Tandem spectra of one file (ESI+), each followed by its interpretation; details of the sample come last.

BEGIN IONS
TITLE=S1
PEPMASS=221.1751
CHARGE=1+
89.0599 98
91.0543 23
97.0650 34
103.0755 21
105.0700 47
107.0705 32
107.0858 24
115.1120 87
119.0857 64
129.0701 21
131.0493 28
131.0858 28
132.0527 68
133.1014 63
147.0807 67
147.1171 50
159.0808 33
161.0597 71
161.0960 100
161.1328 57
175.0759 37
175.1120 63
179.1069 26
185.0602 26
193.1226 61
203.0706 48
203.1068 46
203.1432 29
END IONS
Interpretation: Likely formula C11H24O4 ([M+H]+, ion C11H25O4+). Some main peaks are unassigned, so the spectrum may be mixed. Retention 369 s.

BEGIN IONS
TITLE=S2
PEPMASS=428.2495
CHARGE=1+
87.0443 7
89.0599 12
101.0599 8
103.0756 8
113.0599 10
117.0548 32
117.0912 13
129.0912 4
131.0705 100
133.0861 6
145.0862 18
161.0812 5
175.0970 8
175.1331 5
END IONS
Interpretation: Likely formula C18H34O10 ([M+NH4]+, ion C18H38NO10+). Class: Carboxylic acids and derivatives. Estimated probability 0.83. Retention 373 s.
Chance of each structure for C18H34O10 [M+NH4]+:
CCOC(=O)COCCOCCOCCOCCOCCOCC(=O)OCC 23%
COC(=O)CCOCCOCCOCCOCCOCCOCCC(=O)OC 8%
O=CCOCCOCCOCCOCCOCCOCCOCCOCC=O 6%
CCOC(=O)CCOCCOCCOCCOCCOCCOCC(=O)OC 3%
none of these 60%
Annotated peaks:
87.0443: C4H7O2+
89.0599: C4H9O2+
101.0599: C5H9O2+
103.0756: C5H11O2+
113.0599: C6H9O2+
117.0548: C5H9O3+
117.0912: C6H13O2+
129.0912: C7H13O2+
131.0705: C6H11O3+
145.0862: C7H13O3+
161.0812: C7H13O4+
175.0970: C8H15O4+
175.1331: C9H19O3+

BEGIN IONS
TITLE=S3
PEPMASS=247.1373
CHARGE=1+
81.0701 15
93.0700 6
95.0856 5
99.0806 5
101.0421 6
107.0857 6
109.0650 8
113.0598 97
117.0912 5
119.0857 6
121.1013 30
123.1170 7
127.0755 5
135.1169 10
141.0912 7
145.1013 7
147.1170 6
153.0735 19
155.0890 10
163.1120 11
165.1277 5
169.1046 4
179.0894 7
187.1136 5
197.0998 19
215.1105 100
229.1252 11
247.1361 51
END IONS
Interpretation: Best ion formula, uncertain: C12H23O3S+. A better scan would help confirm this. Estimated probability 0.79. Retention 360 s.
Annotated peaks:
81.0701: C6H9+
93.0700: C7H9+
95.0856: C7H11+
99.0806: C6H11O+
101.0421: C5H9S+
107.0857: C8H11+
109.0650: C7H9O+
113.0598: C6H9O2+
117.0912: C6H13O2+
119.0857: C9H11+
121.1013: C9H13+
123.1170: C9H15+
127.0755: C7H11O2+
135.1169: C10H15+
141.0912: C8H13O2+
145.1013: C11H13+
147.1170: C11H15+
153.0735: C9H13S+ loss of C3H10O3
155.0890: C9H15S+ loss of C3H8O3
163.1120: C11H15O+ loss of CH8O2S
165.1277: C11H17O+ loss of CH6O2S
169.1046: C10H17S+ loss of C2H6O3
179.0894: C11H15S+ loss of CH8O3
197.0998: C11H17OS+ loss of CH6O2
215.1105: C11H19O2S+ loss of CH4O
229.1252: C12H21O2S+ loss of H2O
247.1361: C12H23O3S+ (precursor)

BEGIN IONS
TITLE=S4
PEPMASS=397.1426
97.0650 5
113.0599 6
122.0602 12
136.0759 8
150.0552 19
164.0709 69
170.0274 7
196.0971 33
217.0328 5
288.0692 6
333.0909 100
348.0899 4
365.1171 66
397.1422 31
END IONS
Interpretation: Neutral losses: CH4O to 365.1171. Fragments with one fitting formula: 136.0759 C8H10NO+, 122.0602 C7H8NO+, 113.0599 C6H9O2+, 97.0650 C6H9O+. Formula candidates: C18H25N2O6S+ 0.31. Retention 376 s.

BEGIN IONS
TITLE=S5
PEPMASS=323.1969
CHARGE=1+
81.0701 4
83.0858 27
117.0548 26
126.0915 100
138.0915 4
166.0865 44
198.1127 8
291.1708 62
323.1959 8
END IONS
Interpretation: Likely formula C17H26N2O4 ([M+H]+, ion C17H27N2O4+). Estimated probability 0.72. Retention 374 s.
Annotated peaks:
81.0701: C6H9+
83.0858: C6H11+
117.0548: C5H9O3+
126.0915: C7H12NO+
138.0915: C8H12NO+
166.0865: C9H12NO2+
198.1127: C10H16NO3+
291.1708: C16H23N2O3+ loss of CH4O
323.1959: C17H27N2O4+ (precursor)

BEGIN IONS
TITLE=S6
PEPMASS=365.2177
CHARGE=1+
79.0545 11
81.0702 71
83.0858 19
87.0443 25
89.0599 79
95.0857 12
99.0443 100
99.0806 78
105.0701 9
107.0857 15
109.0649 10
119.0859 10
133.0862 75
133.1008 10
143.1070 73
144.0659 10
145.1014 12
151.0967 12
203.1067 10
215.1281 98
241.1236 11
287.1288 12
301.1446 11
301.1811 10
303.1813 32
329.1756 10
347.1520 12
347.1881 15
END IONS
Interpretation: Best ion formula, uncertain: C17H33O8+. Estimated probability 0.67. Retention 361 s.
Annotated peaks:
79.0545: C6H7+
81.0702: C6H9+
83.0858: C6H11+
87.0443: C4H7O2+
89.0599: C4H9O2+
95.0857: C7H11+
99.0443: C5H7O2+
99.0806: C6H11O+
105.0701: C8H9+
107.0857: C8H11+
109.0649: C7H9O+
119.0859: C9H11+
143.1070: C8H15O2+
145.1014: C11H13+
151.0967: C6H15O4+
215.1281: C11H19O4+
303.1813: C15H27O6+ loss of C2H6O2

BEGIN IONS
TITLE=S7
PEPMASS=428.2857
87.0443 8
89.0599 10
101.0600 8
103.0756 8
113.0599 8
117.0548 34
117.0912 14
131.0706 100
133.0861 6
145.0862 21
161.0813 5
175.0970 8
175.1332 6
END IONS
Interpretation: Likely formula C19H38O9 ([M+NH4]+, ion C19H42NO9+). Estimated probability 0.85. Retention 373 s.
Chance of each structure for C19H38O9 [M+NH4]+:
COC(=O)CCOCCOCCOCCOCCOCCOCCOC(C)C 18%
CCOCCOCCOCCOCCOCCOCCOCCC(=O)OCC 14%
none of these 68%
Annotated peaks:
87.0443: C4H7O2+
89.0599: C4H9O2+
101.0600: C5H9O2+
103.0756: C5H11O2+
113.0599: C6H9O2+
117.0548: C5H9O3+
117.0912: C6H13O2+
131.0706: C6H11O3+
145.0862: C7H13O3+
161.0813: C7H13O4+
175.0970: C8H15O4+
175.1332: C9H19O3+

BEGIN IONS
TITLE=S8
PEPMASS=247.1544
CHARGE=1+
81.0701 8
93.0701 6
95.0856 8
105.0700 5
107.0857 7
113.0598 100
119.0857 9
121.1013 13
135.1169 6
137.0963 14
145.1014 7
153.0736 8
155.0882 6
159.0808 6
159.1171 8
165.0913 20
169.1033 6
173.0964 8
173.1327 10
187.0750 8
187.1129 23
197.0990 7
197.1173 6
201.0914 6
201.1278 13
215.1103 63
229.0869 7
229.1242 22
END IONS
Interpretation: Likely formula C12H22O5 ([M+H]+, ion C12H23O5+). Estimated probability 0.82. Retention 368 s.
Annotated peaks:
81.0701: C6H9+
93.0701: C7H9+
95.0856: C7H11+
105.0700: C8H9+
107.0857: C8H11+
113.0598: C6H9O2+
119.0857: C9H11+
121.1013: C9H13+
135.1169: C10H15+
137.0963: C9H13O+
145.1014: C11H13+
159.0808: C11H11O+ loss of CH12O4
165.0913: C10H13O2+ loss of C2H10O3
197.1173: C11H17O3+ loss of CH6O2

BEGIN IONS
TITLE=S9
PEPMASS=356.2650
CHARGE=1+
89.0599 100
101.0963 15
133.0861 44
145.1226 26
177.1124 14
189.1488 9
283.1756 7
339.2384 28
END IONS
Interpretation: Likely CCCCOCCOCCOCCOCCOCCOCCO (C16H34O7, [M+NH4]+). Class: Organooxygen compounds. Estimated probability 0.70. Retention 363 s.
Chance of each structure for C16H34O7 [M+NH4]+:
CCCCOCCOCCOCCOCCOCCOCCO 70%
CC(C)COCCOCCOCCOCCOCCOCCO 3%
none of these 27%
Annotated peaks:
89.0599: C4H9O2+
101.0963: C6H13O+
145.1226: C8H17O2+
177.1124: C8H17O4+
189.1488: C10H21O3+
283.1756: C12H27O7+ loss of C4H11N
339.2384: C16H35O7+ loss of NH3

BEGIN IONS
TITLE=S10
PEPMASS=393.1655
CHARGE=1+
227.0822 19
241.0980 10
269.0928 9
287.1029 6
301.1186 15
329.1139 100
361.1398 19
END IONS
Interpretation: Likely formula C19H24N2O7 ([M+H]+, ion C19H25N2O7+). Estimated probability 0.89. Retention 377 s.
Annotated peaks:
227.0822: C13H11N2O2+
241.0980: C14H13N2O2+
287.1029: C15H15N2O4+
301.1186: C16H17N2O4+ loss of C3H8O3
329.1139: C17H17N2O5+ loss of C2H8O2
361.1398: C18H21N2O6+ loss of CH4O

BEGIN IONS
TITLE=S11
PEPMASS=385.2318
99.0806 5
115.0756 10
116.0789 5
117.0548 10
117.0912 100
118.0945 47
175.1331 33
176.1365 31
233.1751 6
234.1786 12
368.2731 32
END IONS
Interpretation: Fragments with one fitting formula: 117.0912 C6H13O2+, 117.0548 C5H9O3+, 115.0756 C6H11O2+, 99.0806 C6H11O+. Retention 371 s.

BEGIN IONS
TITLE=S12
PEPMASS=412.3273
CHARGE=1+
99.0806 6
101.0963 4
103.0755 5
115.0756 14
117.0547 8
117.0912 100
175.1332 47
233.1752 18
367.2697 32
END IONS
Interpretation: Best ion formula, uncertain: C20H46NO7+. Estimated probability 0.59. Retention 378 s.
Chance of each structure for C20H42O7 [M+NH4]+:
CCOCC(C)OCC(C)OCC(C)OCC(C)OCC(C)OCC(C)O 32%
CCOC(C)COC(C)COC(C)COC(C)COC(C)COC(C)CO 15%
none of these 53%
Annotated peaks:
99.0806: C6H11O+
101.0963: C6H13O+
103.0755: C5H11O2+
115.0756: C6H11O2+
117.0547: C5H9O3+
117.0912: C6H13O2+
175.1332: C9H19O3+
367.2697: C18H39O7+ loss of C2H7N

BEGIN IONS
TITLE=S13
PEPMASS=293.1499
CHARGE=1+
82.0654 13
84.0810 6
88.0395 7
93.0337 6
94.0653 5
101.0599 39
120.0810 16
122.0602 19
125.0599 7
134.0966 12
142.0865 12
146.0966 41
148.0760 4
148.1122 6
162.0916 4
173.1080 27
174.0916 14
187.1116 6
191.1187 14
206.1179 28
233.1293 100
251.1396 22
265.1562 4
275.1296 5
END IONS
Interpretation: Best ion formula, uncertain: C15H21N2O4+. Estimated probability 0.79. Retention 374 s.
Annotated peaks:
82.0654: C5H8N+
84.0810: C5H10N+
88.0395: C3H6NO2+
93.0337: C6H5O+
94.0653: C6H8N+
101.0599: C5H9O2+
120.0810: C8H10N+
122.0602: C7H8NO+
125.0599: C7H9O2+
134.0966: C9H12N+
142.0865: C7H12NO2+
146.0966: C10H12N+
148.0760: C9H10NO+
148.1122: C10H14N+
162.0916: C10H12NO+
173.1080: C11H13N2+
174.0916: C11H12NO+
187.1116: C13H15O+
191.1187: C11H15N2O+
206.1179: C12H16NO2+ loss of C3H5NO2
233.1293: C13H17N2O2+ loss of C2H4O2
251.1396: C13H19N2O3+ loss of C2H2O

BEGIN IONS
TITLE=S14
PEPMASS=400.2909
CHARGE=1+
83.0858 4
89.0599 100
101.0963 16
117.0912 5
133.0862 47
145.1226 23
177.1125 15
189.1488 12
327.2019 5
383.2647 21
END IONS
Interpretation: Likely CCCCOCCOCCOCCOCCOCCOCCOCCO (C18H38O8, [M+NH4]+). Class: Organooxygen compounds. Estimated probability 0.72. Retention 374 s.
Chance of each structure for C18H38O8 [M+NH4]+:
CCCCOCCOCCOCCOCCOCCOCCOCCO 72%
none of these 28%
Annotated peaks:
83.0858: C6H11+
89.0599: C4H9O2+
101.0963: C6H13O+
117.0912: C6H13O2+
145.1226: C8H17O2+
177.1125: C8H17O4+
189.1488: C10H21O3+
327.2019: C14H31O8+ loss of C4H11N
383.2647: C18H39O8+ loss of NH3

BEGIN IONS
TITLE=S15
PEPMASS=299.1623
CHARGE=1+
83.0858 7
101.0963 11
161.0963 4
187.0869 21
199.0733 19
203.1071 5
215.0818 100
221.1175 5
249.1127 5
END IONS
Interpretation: Best ion formula, uncertain: C12H28O6P+. Retention 365 s.

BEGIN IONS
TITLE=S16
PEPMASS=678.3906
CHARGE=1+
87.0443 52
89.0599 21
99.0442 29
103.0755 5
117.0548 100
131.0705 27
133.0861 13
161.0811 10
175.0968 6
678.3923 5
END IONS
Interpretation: [M+NH4]+ of C29H56O16; a weak lead is COC(=O)CCOCCOCCOCCOCCOCCOCCOCCOCCOCCOCCOCCOCC(=O)OC or something close to it. Class: Carboxylic acids and derivatives. Estimated probability 0.50. Retention 376 s.
Chance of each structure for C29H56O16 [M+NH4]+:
COC(=O)CCOCCOCCOCCOCCOCCOCCOCCOCCOCCOCCOCCOCC(=O)OC 37%
COC(=O)CCOCCOCCOCCOCCOCCOCCOCCOCCOCCOCCOCCOCCC(=O)O 25%
CC(=O)OCCOCCOCCOCCOCCOCCOCCOCCOCCOCCOCCOCCOCCC(=O)O 7%
COC(=O)COCCOCCOCCOCCOCCOCCOCCOCCOCCOCCOCCOCCOC(C)=O 4%
none of these 27%
Annotated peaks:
87.0443: C4H7O2+
89.0599: C4H9O2+
99.0442: C5H7O2+
103.0755: C5H11O2+
117.0548: C5H9O3+
131.0705: C6H11O3+
161.0811: C7H13O4+
175.0968: C8H15O4+
678.3923: C29H60NO16+ (precursor)

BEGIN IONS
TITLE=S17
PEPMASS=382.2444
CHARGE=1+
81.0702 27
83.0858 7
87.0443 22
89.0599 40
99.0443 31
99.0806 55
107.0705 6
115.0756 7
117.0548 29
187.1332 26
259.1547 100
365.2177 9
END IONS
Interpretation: Likely formula C17H32O8 ([M+NH4]+, ion C17H36NO8+). Estimated probability 0.94. Retention 358 s.
Annotated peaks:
81.0702: C6H9+
83.0858: C6H11+
87.0443: C4H7O2+
89.0599: C4H9O2+
99.0443: C5H7O2+
99.0806: C6H11O+
107.0705: C4H11O3+
115.0756: C6H11O2+
117.0548: C5H9O3+
187.1332: C10H19O3+
365.2177: C17H33O8+ loss of NH3

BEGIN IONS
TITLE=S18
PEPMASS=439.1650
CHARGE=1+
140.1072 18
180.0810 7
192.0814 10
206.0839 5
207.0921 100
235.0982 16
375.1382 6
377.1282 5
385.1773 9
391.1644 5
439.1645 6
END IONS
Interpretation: [M+H]+ of C22H23ClN6O2; a weak lead is CC(O)CCc1nc(Cl)c(CO)n1Cc1ccc(-c2ccccc2-c2nn[nH]n2)cc1 or something close to it. Estimated probability 0.52. Retention 365 s.
Chance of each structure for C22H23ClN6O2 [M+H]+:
CC(O)CCc1nc(Cl)c(CO)n1Cc1ccc(-c2ccccc2-c2nn[nH]n2)cc1 31%
CCCC(O)c1nc(Cl)c(CO)n1Cc1ccc(-c2ccccc2-c2nn[nH]n2)cc1 6%
none of these 63%
Annotated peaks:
140.1072: C8H14NO+
180.0810: C13H10N+
192.0814: C14H10N+
207.0921: C14H11N2+
235.0982: C14H11N4+
377.1282: C20H18ClN6+ loss of C2H6O2
385.1773: C22H21N6O+ loss of H3ClO
439.1645: C22H24ClN6O2+ (precursor)

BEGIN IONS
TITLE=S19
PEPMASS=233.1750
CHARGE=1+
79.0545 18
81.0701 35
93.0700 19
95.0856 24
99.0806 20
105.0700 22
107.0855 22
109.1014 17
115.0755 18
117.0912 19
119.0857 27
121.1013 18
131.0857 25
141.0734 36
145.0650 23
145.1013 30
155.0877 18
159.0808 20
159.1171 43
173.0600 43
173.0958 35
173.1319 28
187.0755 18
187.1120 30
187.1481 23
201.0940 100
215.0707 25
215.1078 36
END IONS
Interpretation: Composition C12H25O4+; not identified further. A better scan would help confirm this. Retention 376 s.

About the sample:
Source given for the study: environmental samples
Mass spectrometer: Q Exactive
Preparation in this study: Water and aerosol filter extracts cleaned up by PPL solid-phase extraction, analysed by non-targeted LC-MS/MS on a Q Exactive.
Sample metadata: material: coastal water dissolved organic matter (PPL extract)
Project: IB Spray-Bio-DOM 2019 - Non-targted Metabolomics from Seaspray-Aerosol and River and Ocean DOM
